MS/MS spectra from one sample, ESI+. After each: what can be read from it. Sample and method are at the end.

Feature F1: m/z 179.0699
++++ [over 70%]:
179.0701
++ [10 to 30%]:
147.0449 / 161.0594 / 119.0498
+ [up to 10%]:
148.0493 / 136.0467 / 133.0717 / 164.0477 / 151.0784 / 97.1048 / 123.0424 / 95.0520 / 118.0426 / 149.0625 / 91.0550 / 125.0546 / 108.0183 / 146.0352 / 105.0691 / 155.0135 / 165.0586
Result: Ion formula C10H11O3+; adduct and structure open. This scan alone may not settle the call. (p = 0.92). Eluted at 167 s.
Fragment ions: 105.0691: C8H9+ (loss of C2H2O3); 119.0498: C8H7O+ (loss of C2H4O2); 161.0594: C10H9O2+ (loss of H2O); 179.0701: C10H11O3+ (precursor)

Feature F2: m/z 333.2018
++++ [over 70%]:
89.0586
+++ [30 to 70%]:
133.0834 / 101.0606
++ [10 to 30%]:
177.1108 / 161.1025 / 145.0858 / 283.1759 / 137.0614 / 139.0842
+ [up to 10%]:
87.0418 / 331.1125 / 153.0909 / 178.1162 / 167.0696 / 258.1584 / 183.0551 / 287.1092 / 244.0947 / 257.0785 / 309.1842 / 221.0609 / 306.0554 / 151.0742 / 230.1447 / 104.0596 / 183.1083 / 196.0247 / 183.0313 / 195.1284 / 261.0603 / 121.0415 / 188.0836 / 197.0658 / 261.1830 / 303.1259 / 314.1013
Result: Small ions: 153.0909 C9H13O2+, 145.0858 C7H13O3+. No confident formula. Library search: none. Eluted at 166 s.

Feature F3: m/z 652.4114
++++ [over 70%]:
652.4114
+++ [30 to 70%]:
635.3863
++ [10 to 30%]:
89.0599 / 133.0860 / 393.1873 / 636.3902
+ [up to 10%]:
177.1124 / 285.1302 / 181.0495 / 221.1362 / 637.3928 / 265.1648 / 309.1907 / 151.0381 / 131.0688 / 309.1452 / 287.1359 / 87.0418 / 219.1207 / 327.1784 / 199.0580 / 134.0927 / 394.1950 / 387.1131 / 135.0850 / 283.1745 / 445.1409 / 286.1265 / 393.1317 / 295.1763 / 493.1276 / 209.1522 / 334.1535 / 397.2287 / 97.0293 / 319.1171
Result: [M+NH4]+ of C28H58O15, probably HO-PEG14-OH, OCCOCCOCCOCCOCCOCCOCCOCCOCCOCCOCCOCCOCCOCCO. Eluted at 171 s.

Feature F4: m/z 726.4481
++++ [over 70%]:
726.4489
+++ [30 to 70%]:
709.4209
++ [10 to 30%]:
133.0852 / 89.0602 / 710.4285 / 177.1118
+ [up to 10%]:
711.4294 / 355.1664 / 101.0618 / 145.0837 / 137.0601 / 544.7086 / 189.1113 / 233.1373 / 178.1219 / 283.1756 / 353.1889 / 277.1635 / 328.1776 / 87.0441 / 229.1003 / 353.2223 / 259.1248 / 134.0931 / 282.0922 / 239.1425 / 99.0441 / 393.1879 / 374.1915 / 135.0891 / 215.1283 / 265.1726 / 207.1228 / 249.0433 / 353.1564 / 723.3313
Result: Ion C31H68NO17+, likely [M+NH4]+ of C31H64O17; structure open. (p = 0.79). Eluted at 169 s.
Fragment ions: 89.0602: C4H9O2+; 133.0852: C6H13O3+; 137.0601: C8H9O2+; 177.1118: C8H17O4+; 178.1219: C11H16NO+; 189.1113: C9H17O4+; 233.1373: C11H21O5+; 283.1756: C12H27O7+; 353.1889: C26H25O+; 709.4209: C31H65O17+ (loss of NH3); 726.4489: C31H68NO17+ (precursor)
Structure candidates for C31H64O17 [M+NH4]+, most likely first: OCCOCCOCCOCCOCCOCCOCCOCC(O)COCCOCCOCCOCCOCCOCCOCCO (in silico): 0.10; none of these: 0.90

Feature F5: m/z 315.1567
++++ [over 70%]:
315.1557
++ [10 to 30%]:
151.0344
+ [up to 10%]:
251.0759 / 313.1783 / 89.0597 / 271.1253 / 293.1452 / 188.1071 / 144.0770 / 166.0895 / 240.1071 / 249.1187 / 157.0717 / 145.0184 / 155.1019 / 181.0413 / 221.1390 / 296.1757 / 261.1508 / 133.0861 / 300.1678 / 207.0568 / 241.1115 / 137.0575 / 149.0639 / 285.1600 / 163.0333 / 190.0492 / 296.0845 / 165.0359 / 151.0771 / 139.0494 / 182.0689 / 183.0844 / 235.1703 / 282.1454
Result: Best ion formula, uncertain: C17H24NaO4+. Eluted at 167 s.

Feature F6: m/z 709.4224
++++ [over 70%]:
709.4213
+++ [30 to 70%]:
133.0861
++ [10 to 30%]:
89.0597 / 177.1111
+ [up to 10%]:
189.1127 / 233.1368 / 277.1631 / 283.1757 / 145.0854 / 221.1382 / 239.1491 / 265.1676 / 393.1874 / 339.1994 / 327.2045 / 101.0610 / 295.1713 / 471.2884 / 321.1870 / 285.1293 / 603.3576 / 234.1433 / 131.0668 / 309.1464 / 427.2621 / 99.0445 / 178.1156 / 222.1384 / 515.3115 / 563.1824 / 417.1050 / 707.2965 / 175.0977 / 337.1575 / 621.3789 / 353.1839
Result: Ion C31H65O17+, likely [M+H]+ of C31H64O17; structure open. (p = 0.78). Eluted at 169 s.
Fragment ions: 89.0597: C4H9O2+; 99.0445: C5H7O2+; 133.0861: C6H13O3+; 145.0854: C7H13O3+; 177.1111: C8H17O4+; 221.1382: C10H21O5+; 233.1368: C11H21O5+; 239.1491: C10H23O6+; 277.1631: C13H25O6+; 283.1757: C12H27O7+; 309.1464: C20H21O3+; 337.1575: C25H21O+; 339.1994: C15H31O8+; 603.3576: C27H55O14+; 709.4213: C31H65O17+ (precursor)

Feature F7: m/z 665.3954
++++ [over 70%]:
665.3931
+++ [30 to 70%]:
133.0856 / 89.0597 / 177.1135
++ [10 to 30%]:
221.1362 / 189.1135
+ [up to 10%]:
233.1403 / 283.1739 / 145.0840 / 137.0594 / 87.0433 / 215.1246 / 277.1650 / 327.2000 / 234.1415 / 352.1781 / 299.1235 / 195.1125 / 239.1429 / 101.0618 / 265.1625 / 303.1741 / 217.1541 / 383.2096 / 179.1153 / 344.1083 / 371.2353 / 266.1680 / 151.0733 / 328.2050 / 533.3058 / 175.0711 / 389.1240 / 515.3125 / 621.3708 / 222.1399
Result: Best ion formula, uncertain: C29H61O16+. Another ion of the same compound would help confirm this. (p = 0.74). Eluted at 166 s.
Fragment ions: 87.0433: C4H7O2+; 89.0597: C4H9O2+; 133.0856: C6H13O3+; 137.0594: C8H9O2+; 239.1429: C17H19O+; 277.1650: C13H25O6+; 283.1739: C12H27O7+; 303.1741: C22H23O+; 327.2000: C14H31O8+; 665.3931: C29H61O16+ (precursor)

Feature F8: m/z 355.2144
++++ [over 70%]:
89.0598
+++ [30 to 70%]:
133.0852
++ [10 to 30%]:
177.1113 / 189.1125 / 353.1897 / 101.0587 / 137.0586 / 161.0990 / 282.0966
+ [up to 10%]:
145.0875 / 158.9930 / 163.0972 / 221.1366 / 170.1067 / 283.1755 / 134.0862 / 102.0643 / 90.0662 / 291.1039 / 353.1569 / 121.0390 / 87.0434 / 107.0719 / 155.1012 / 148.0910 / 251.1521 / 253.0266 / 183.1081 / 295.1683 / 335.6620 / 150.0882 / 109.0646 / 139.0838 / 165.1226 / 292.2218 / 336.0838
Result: Small ions: 163.0972 C8H11N4+, 89.0598 C4H9O2+. No confident formula. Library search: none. Eluted at 169 s.

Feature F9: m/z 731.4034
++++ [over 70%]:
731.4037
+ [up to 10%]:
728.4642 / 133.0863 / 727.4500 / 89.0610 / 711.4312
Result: Best ion formula, uncertain: C31H64NaO17+. Another ion of the same compound would help confirm this. Eluted at 168 s.

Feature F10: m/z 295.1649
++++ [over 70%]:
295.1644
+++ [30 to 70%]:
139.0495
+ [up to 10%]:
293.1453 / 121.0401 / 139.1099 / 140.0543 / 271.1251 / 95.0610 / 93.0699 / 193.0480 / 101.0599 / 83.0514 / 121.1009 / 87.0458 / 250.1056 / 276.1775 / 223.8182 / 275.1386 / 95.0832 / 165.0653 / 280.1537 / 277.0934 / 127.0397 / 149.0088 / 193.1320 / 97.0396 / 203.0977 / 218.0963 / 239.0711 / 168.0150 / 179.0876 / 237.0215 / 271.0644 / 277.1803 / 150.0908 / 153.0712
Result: Best ion formula, uncertain: C15H23N2O4+. This scan alone may not settle the call. (p = 0.73). Eluted at 164 s.
Fragment ions: 93.0699: C7H9+; 95.0610: C5H7N2+; 101.0599: C5H9O2+; 121.0401: C6H5N2O+; 139.0495: C6H7N2O2+; 295.1644: C15H23N2O4+ (precursor)

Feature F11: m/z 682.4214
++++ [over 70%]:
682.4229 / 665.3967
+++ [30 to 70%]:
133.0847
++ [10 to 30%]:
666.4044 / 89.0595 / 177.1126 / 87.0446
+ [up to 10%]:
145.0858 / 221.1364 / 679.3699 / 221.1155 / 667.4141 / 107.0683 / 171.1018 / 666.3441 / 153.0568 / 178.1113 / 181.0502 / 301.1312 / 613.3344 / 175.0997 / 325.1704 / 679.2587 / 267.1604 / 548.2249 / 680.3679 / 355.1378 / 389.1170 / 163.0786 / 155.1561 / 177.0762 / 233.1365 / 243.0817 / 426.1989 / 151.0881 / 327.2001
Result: Best ion formula, uncertain: C29H64NO16+. Another ion of the same compound would help confirm this. (p = 0.73). Eluted at 167 s.
Fragment ions: 87.0446: C4H7O2+; 89.0595: C4H9O2+; 133.0847: C6H13O3+; 145.0858: C7H13O3+; 171.1018: C9H15O3+; 177.1126: C8H17O4+; 665.3967: C29H61O16+ (loss of NH3); 682.4229: C29H64NO16+ (precursor)

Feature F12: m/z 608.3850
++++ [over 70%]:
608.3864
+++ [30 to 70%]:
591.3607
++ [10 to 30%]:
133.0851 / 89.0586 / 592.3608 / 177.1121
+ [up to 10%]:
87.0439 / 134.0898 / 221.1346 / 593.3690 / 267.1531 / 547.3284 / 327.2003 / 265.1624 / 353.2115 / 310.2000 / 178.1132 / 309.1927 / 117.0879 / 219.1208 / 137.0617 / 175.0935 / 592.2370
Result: Ion formula C26H58NO14+; adduct and structure open. This scan alone may not settle the call. Eluted at 167 s.

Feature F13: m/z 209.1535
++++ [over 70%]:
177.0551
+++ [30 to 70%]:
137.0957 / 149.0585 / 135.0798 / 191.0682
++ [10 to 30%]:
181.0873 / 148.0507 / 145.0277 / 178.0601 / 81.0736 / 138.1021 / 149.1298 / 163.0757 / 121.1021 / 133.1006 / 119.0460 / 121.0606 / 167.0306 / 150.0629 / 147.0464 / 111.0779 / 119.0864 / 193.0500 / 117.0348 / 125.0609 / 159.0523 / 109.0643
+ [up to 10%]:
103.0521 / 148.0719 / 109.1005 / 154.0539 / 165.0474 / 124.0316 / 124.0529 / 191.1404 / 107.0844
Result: Ion formula C13H21O2+; adduct and structure open. This scan alone may not settle the call. Eluted at 171 s.

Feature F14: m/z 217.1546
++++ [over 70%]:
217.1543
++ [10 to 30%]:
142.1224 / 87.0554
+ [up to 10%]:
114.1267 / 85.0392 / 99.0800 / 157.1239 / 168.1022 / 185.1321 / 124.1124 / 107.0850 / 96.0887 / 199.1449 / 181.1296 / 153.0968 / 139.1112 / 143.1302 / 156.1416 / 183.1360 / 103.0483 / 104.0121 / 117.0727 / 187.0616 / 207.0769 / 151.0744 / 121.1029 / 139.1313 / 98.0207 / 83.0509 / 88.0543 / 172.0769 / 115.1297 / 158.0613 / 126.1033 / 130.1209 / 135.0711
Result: Best ion formula, uncertain: C10H21N2O3+. (p = 0.79). Eluted at 163 s.
Fragment ions: 85.0392: C3H5N2O+; 87.0554: C3H7N2O+; 99.0800: C6H11O+; 107.0850: C8H11+; 114.1267: C7H16N+; 124.1124: C8H14N+ (loss of C2H7NO3); 139.1112: C9H15O+ (loss of CH6N2O2); 142.1224: C8H16NO+ (loss of C2H5NO2); 168.1022: C9H14NO2+ (loss of CH7NO); 217.1543: C10H21N2O3+ (precursor)

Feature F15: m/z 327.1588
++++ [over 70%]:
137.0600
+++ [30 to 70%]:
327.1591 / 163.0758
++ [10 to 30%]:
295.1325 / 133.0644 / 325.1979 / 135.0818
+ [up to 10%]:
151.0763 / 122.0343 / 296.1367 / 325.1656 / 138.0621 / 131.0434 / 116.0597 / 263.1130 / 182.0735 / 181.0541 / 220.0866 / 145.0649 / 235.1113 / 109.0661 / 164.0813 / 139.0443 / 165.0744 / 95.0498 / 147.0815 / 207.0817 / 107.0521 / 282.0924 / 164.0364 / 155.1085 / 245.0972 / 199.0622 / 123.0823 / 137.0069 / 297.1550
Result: Ion formula C20H23O4+; adduct and structure open. This scan alone may not settle the call. (p = 0.98). Eluted at 169 s.
Fragment ions: 95.0498: C6H7O+; 133.0644: C9H9O+; 137.0600: C8H9O2+; 145.0649: C10H9O+; 163.0758: C10H11O2+; 235.1113: C17H15O+ (loss of C3H8O3); 295.1325: C19H19O3+ (loss of CH4O); 327.1591: C20H23O4+ (precursor)
Structure candidates for C20H26O6 [M+H-2H2O]+, most likely first: Secoisolariciresinol, COc1cc(CC(CO)C(CO)Cc2ccc(O)c(OC)c2)ccc1O: 0.30; none of these: 0.70
